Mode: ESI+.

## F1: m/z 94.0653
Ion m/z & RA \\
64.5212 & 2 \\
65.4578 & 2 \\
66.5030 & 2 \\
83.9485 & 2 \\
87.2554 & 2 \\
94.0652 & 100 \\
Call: Ion formula C6H8N+; adduct and structure open. This ion alone may not settle the call. Eluted at 0.2 min. CE 30.

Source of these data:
Source: Arabidopsis thaliana
Instrument: Thermo Q Exactive HF hybrid Orbitrap
Method: HILIC amide, positive mode
Material: plant tissue
Study: Arabidopsis Nit1 knockout metabolomics
Accession: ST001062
